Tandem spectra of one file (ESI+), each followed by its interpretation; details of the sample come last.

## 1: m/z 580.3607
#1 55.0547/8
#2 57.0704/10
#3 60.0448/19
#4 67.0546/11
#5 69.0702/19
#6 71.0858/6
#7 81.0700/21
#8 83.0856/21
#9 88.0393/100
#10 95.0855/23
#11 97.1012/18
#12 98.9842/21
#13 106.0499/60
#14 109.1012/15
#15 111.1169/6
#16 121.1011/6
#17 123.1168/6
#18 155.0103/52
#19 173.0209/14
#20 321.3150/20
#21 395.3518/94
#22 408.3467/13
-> A weak lead: LPS 22:1, C28H54NO9P, [M+H]+. (p = 0.57). It comes off at 7.6 min.
Annotated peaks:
- 408.3467 C25H46NO3+ (loss of C3H9O6P)
- 395.3518 C25H47O3+ (loss of C3H8NO6P)
- 321.3150 C22H41O+
- 173.0209 C3H10O6P+
- 155.0103 C3H8O5P+
- 123.1168 C9H15+
- 121.1011 C9H13+
- 111.1169 C8H15+
- 109.1012 C8H13+
- 106.0499 C3H8NO3+
- 98.9842 H4O4P+
- 97.1012 C7H13+
- 95.0855 C7H11+
- 88.0393 C3H6NO2+
- 83.0856 C6H11+
- 81.0700 C6H9+
- 71.0858 C5H11+
- 69.0702 C5H9+
- 67.0546 C5H7+
- 60.0448 C2H6NO+
- 57.0704 C4H9+
- 55.0547 C4H7+

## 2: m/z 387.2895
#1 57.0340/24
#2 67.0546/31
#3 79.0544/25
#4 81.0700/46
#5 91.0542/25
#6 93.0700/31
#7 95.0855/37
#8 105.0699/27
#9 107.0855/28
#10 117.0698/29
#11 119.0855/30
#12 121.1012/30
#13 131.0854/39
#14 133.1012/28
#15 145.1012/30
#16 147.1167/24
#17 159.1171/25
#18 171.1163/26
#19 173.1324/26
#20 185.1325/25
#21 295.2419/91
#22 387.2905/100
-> A weak lead: MG 22:5, C25H40O4, [M+H-H2O]+. (p = 0.64). It comes off at 7.3 min.
Annotated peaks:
- 387.2905 C25H39O3+ (precursor)
- 295.2419 C22H31+ (loss of C3H8O3)
- 185.1325 C14H17+
- 173.1324 C13H17+
- 171.1163 C13H15+
- 159.1171 C12H15+
- 147.1167 C11H15+
- 145.1012 C11H13+
- 133.1012 C10H13+
- 131.0854 C10H11+
- 121.1012 C9H13+
- 119.0855 C9H11+
- 117.0698 C9H9+
- 107.0855 C8H11+
- 105.0699 C8H9+
- 95.0855 C7H11+
- 93.0700 C7H9+
- 91.0542 C7H7+
- 81.0700 C6H9+
- 79.0544 C6H7+
- 67.0546 C5H7+
- 57.0340 C3H5O+

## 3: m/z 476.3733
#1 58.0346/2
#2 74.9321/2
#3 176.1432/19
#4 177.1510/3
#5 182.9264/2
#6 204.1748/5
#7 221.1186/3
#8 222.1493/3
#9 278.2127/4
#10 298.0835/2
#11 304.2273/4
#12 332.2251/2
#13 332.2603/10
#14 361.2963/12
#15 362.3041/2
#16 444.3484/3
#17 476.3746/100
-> Composition C29H50NO4+; not identified further. This scan alone may not settle the call. (p = 0.94). It comes off at 8.9 min.
Annotated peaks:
- 476.3746 C29H50NO4+ (precursor)
- 444.3484 C28H46NO3+ (loss of CH4O)
- 362.3041 C23H40NO2+ (loss of C6H10O2)
- 361.2963 C23H39NO2+•
- 304.2273 C19H30NO2+ (loss of C10H20O2)
- 222.1493 C13H20NO2+
- 204.1748 C14H22N+
- 177.1510 C12H19N+•
- 176.1432 C12H18N+

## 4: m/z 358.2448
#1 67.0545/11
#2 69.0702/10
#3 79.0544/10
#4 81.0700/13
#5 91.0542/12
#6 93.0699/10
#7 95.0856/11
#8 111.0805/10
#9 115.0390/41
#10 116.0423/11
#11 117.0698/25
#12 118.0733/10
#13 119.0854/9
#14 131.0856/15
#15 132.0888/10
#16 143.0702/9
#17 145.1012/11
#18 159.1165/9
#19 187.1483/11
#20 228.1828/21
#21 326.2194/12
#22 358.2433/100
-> Ion formula probably C23H33O3+. The selected precursor is its M+1 isotope peak. (p = 0.89). It comes off at 7.8 min.

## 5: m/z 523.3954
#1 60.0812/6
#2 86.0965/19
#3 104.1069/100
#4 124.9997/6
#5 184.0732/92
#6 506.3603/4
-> Likely the lipid LPC O-19:1 (C27H56NO6P, [M+H]+). The selected precursor is its M+1 isotope peak. (p = 0.87). It comes off at 6.9 min.

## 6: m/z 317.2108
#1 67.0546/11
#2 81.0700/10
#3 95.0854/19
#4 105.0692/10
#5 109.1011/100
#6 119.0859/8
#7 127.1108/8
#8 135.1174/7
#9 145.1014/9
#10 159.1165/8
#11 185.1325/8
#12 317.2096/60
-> Likely formula C20H28O3 ([M+H]+, ion C20H29O3+). Class: Prenol lipids. (p = 0.73). It comes off at 9.0 min.
Candidates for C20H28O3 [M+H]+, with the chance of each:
- 5,6-epoxyretinoate, CC(C=CC12OC1(C)CCCC2(C)C)=CC=CC(C)=CC(=O)O, p=0.15
- CC(C=CC=C(C)C=CC(=O)C1(C)CC(O)CC1(C)C)=CC=O, p=0.13
- 3,7,11,11-tetramethyl-10,15-dioxohexadeca-2,4,6,8-tetraenal, CC(=O)CCCC(C)(C)C(=O)C=CC(C)=CC=CC(C)=CC=O, p=0.04
- something else, p=0.68
Annotated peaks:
- 317.2096 C20H29O3+ (precursor)
- 185.1325 C14H17+ (loss of C6H12O3)
- 159.1165 C12H15+ (loss of C8H14O3)
- 145.1014 C11H13+ (loss of C9H16O3)
- 135.1174 C10H15+ (loss of C10H14O3)
- 127.1108 C8H15O+ (loss of C12H14O2)
- 119.0859 C9H11+ (loss of C11H18O3)
- 109.1011 C8H13+
- 105.0692 C8H9+
- 95.0854 C7H11+
- 81.0700 C6H9+
- 67.0546 C5H7+

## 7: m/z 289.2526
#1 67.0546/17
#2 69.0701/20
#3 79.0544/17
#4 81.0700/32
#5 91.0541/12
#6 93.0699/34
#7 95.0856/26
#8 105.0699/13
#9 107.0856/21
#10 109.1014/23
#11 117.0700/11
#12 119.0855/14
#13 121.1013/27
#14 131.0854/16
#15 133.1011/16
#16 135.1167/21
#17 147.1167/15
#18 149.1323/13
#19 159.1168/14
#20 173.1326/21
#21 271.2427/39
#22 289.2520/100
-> Likely formula C20H34O2 ([M+H-H2O]+, ion C20H33O+). (p = 0.83). It comes off at 8.5 min.
Annotated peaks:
- 289.2520 C20H33O+ (precursor)
- 271.2427 C20H31+ (loss of H2O)
- 173.1326 C13H17+ (loss of C7H16O)
- 159.1168 C12H15+ (loss of C8H18O)
- 149.1323 C11H17+ (loss of C9H16O)
- 147.1167 C11H15+ (loss of C9H18O)
- 135.1167 C10H15+ (loss of C10H18O)
- 133.1011 C10H13+ (loss of C10H20O)
- 131.0854 C10H11+ (loss of C10H22O)
- 121.1013 C9H13+ (loss of C11H20O)
- 119.0855 C9H11+ (loss of C11H22O)
- 117.0700 C9H9+ (loss of C11H24O)
- 109.1014 C8H13+ (loss of C12H20O)
- 107.0856 C8H11+ (loss of C12H22O)
- 105.0699 C8H9+ (loss of C12H24O)
- 95.0856 C7H11+ (loss of C13H22O)
- 93.0699 C7H9+ (loss of C13H24O)
- 91.0541 C7H7+ (loss of C13H26O)
- 81.0700 C6H9+
- 79.0544 C6H7+
- 69.0701 C5H9+
- 67.0546 C5H7+

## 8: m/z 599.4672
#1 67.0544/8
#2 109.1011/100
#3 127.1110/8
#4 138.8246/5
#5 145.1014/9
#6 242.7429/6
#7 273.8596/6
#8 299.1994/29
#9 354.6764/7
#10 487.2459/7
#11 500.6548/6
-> Ion formula probably C38H63O5+. (p = 0.83). It comes off at 9.0 min.
Annotated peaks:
- 145.1014 C11H13+
- 127.1110 C8H15O+
- 109.1011 C8H13+
- 67.0544 C5H7+

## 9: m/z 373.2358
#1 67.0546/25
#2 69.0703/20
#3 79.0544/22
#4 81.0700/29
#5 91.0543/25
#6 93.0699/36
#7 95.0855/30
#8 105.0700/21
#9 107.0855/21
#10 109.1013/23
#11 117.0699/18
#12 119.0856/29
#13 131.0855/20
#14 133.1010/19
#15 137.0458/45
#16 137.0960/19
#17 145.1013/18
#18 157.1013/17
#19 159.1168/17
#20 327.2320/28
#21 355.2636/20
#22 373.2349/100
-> Fragments with one fitting formula: 159.1168 C12H15+, 157.1013 C12H13+, 145.1013 C11H13+, 137.0960 C9H13O+, 137.0458 C5H5N4O+, 133.1010 C10H13+, 131.0855 C10H11+, 119.0856 C9H11+, 117.0699 C9H9+, 109.1013 C8H13+, 107.0855 C8H11+, 105.0700 C8H9+, 95.0855 C7H11+, 93.0699 C7H9+, 91.0543 C7H7+, 81.0700 C6H9+, 79.0544 C6H7+, 69.0703 C5H9+, 67.0546 C5H7+. It comes off at 7.4 min.

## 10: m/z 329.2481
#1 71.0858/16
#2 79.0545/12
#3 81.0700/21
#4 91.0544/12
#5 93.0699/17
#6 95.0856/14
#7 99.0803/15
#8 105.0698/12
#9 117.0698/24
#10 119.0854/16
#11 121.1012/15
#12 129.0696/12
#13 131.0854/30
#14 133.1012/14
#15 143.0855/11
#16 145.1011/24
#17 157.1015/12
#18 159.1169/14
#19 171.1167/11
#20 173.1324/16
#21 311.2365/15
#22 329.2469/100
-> Likely the lipid FA 22:5;O (C22H34O3, [M+H-H2O]+). (p = 0.82). It comes off at 8.3 min.
Annotated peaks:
- 329.2469 C22H33O2+ (precursor)
- 311.2365 C22H31O+ (loss of H2O)
- 173.1324 C13H17+ (loss of C9H16O2)
- 171.1167 C13H15+ (loss of C9H18O2)
- 159.1169 C12H15+ (loss of C10H18O2)
- 157.1015 C12H13+ (loss of C10H20O2)
- 145.1011 C11H13+ (loss of C11H20O2)
- 143.0855 C11H11+ (loss of C11H22O2)
- 133.1012 C10H13+ (loss of C12H20O2)
- 131.0854 C10H11+ (loss of C12H22O2)
- 129.0696 C10H9+
- 121.1012 C9H13+
- 119.0854 C9H11+
- 117.0698 C9H9+
- 105.0698 C8H9+
- 99.0803 C6H11O+
- 95.0856 C7H11+
- 93.0699 C7H9+
- 91.0544 C7H7+
- 81.0700 C6H9+
- 79.0545 C6H7+
- 71.0858 C5H11+

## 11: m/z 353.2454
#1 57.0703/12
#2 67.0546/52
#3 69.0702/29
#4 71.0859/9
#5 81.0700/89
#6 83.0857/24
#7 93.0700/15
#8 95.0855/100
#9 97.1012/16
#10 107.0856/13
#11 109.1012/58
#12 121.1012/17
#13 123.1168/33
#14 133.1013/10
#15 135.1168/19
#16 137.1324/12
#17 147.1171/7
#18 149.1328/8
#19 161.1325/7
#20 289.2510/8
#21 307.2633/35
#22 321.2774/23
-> Formula candidates: C17H38O5P+, score 0.11. Fragments with one fitting formula: 161.1325 C12H17+, 149.1328 C11H17+, 147.1171 C11H15+, 137.1324 C10H17+, 135.1168 C10H15+, 133.1013 C10H13+, 123.1168 C9H15+, 121.1012 C9H13+, 109.1012 C8H13+, 107.0856 C8H11+, 97.1012 C7H13+, 95.0855 C7H11+, 93.0700 C7H9+, 83.0857 C6H11+, 81.0700 C6H9+, 71.0859 C5H11+, 69.0702 C5H9+, 67.0546 C5H7+, 57.0703 C4H9+. It comes off at 8.7 min.

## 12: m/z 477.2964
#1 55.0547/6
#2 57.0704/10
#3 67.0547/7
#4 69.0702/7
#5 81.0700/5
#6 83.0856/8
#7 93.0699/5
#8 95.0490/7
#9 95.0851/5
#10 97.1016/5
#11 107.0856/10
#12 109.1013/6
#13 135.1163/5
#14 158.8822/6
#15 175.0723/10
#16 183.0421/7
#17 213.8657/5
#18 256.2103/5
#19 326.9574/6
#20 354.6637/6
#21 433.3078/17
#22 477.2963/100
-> Fragments with one fitting formula: 135.1163 C10H15+, 109.1013 C8H13+, 107.0856 C8H11+, 97.1016 C7H13+, 95.0851 C7H11+, 95.0490 C6H7O+, 93.0699 C7H9+, 83.0856 C6H11+, 81.0700 C6H9+, 69.0702 C5H9+, 67.0547 C5H7+, 57.0704 C4H9+, 55.0547 C4H7+. It comes off at 8.4 min.

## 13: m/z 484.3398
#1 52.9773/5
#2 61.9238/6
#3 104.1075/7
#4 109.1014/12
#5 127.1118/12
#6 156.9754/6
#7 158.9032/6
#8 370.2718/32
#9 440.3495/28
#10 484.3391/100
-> Ion formula probably C28H47NNaO4+. Another ion of the same compound would help confirm this. (p = 0.61). It comes off at 9.0 min.
Annotated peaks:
- 484.3391 C28H47NNaO4+ (precursor)
- 440.3495 C27H47NNaO2+ (loss of CO2)
- 370.2718 C22H37NNaO2+ (loss of C6H10O2)
- 127.1118 C8H15O+
- 109.1014 C8H13+
- 104.1075 C5H14NO+

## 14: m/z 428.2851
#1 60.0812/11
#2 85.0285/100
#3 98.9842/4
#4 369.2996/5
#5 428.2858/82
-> Formula candidates: C19H42NO9+, score 0.36. Fragments with one fitting formula: 85.0285 C4H5O2+, 60.0812 C3H10N+. It comes off at 7.6 min.

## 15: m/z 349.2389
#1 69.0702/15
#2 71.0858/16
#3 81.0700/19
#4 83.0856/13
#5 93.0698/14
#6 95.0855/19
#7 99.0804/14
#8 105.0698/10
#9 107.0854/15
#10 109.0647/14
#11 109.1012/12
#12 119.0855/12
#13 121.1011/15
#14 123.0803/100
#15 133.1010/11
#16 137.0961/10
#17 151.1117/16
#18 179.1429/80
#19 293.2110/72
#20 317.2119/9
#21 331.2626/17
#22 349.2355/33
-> Fragments with one fitting formula: 151.1117 C10H15O+, 137.0961 C9H13O+, 133.1010 C10H13+, 123.0803 C8H11O+, 121.1011 C9H13+, 119.0855 C9H11+, 109.1012 C8H13+, 109.0647 C7H9O+, 107.0854 C8H11+, 105.0698 C8H9+, 99.0804 C6H11O+, 95.0855 C7H11+, 93.0698 C7H9+, 83.0856 C6H11+, 81.0700 C6H9+, 71.0858 C5H11+, 69.0702 C5H9+. It comes off at 7.1 min.

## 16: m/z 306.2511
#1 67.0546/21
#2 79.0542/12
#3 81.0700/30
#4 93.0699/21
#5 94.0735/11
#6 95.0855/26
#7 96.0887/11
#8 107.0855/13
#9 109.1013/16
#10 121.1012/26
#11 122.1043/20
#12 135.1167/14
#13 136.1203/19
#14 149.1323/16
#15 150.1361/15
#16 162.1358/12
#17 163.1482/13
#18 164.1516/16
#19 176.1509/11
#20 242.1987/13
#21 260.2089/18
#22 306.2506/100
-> Mass differences fit C2H6O to 260.2089. Fragments with one fitting formula: 109.1013 C8H13+, 95.0855 C7H11+, 93.0699 C7H9+, 81.0700 C6H9+, 79.0542 C6H7+, 67.0546 C5H7+. It comes off at 8.5 min.

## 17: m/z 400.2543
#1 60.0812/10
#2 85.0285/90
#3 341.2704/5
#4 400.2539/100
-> Formula candidates: C17H38NO9+, score 0.78. Fragments with one fitting formula: 85.0285 C4H5O2+, 60.0812 C3H10N+. It comes off at 6.9 min.

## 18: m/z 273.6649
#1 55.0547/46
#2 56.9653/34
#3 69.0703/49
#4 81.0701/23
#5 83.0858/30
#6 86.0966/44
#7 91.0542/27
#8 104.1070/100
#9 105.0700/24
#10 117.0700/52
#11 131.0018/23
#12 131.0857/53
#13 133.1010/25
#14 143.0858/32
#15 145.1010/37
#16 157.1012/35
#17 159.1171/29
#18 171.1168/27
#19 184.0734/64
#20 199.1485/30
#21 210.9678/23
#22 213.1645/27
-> Fragments with one fitting formula: 69.0703 C5H9+, 55.0547 C4H7+. It comes off at 6.6 min.

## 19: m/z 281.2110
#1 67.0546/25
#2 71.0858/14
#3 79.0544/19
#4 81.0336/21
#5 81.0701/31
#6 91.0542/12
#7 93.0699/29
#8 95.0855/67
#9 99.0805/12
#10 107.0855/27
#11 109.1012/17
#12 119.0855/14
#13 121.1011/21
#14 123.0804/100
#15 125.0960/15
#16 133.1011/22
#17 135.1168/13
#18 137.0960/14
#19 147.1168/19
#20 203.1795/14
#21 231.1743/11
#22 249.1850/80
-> A weak lead: FA 16:3;O methyl ester, C17H28O3, [M+H]+. (p = 0.69). It comes off at 6.9 min.
Annotated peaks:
- 249.1850 C16H25O2+ (loss of CH4O)
- 231.1743 C16H23O+ (loss of CH6O2)
- 203.1795 C15H23+ (loss of C2H6O3)
- 147.1168 C11H15+ (loss of C6H14O3)
- 137.0960 C9H13O+ (loss of C8H16O2)
- 135.1168 C10H15+ (loss of C7H14O3)
- 133.1011 C10H13+ (loss of C7H16O3)
- 125.0960 C8H13O+ (loss of C9H16O2)
- 123.0804 C8H11O+ (loss of C9H18O2)
- 121.1011 C9H13+ (loss of C8H16O3)
- 119.0855 C9H11+ (loss of C8H18O3)
- 109.1012 C8H13+ (loss of C9H16O3)
- 107.0855 C8H11+ (loss of C9H18O3)
- 99.0805 C6H11O+ (loss of C11H18O2)
- 95.0855 C7H11+ (loss of C10H18O3)
- 93.0699 C7H9+ (loss of C10H20O3)
- 91.0542 C7H7+ (loss of C10H22O3)
- 81.0701 C6H9+
- 81.0336 C5H5O+
- 79.0544 C6H7+
- 71.0858 C5H11+
- 67.0546 C5H7+

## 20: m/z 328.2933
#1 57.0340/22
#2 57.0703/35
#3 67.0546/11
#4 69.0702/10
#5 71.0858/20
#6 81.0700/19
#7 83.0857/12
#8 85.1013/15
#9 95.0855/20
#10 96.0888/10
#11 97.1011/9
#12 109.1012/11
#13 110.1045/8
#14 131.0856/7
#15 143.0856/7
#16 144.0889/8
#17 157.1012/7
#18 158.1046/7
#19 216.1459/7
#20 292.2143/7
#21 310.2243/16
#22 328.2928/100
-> Fragments with one fitting formula: 109.1012 C8H13+, 97.1011 C7H13+, 95.0855 C7H11+, 85.1013 C6H13+, 83.0857 C6H11+, 81.0700 C6H9+, 71.0858 C5H11+, 69.0702 C5H9+, 67.0546 C5H7+, 57.0703 C4H9+, 57.0340 C3H5O+. It comes off at 8.0 min.

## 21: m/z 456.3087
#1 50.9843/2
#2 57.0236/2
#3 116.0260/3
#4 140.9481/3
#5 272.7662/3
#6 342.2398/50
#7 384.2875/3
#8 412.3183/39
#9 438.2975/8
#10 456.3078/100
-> Formula candidates: C21H47NO7P+, score 0.85; C26H43NNaO4+, score 0.13. If right, neutral C21H46NO7P, [M+H]+. Assuming C21H47NO7P+: fragment formulas: 438.2975 C21H45NO6P+, 412.3183 C20H47NO5P+, 384.2875 C18H43NO5P+, 342.2398 C15H37NO5P+. Mass differences fit H2O to 438.2975, CO2 to 412.3183. It comes off at 8.6 min.

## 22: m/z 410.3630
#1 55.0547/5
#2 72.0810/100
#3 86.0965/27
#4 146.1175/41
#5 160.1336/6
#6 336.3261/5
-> A weak lead: FA 19:1 amide of leucine, C25H47NO3, [M+H]+. (p = 0.70). It comes off at 8.9 min.
Annotated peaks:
- 336.3261 C22H42NO+ (loss of C3H6O2)
- 160.1336 C8H18NO2+
- 146.1175 C7H16NO2+
- 86.0965 C5H12N+
- 72.0810 C4H10N+
- 55.0547 C4H7+

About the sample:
Source given for the study: environmental samples
Mass spectrometer: Q Exactive
Preparation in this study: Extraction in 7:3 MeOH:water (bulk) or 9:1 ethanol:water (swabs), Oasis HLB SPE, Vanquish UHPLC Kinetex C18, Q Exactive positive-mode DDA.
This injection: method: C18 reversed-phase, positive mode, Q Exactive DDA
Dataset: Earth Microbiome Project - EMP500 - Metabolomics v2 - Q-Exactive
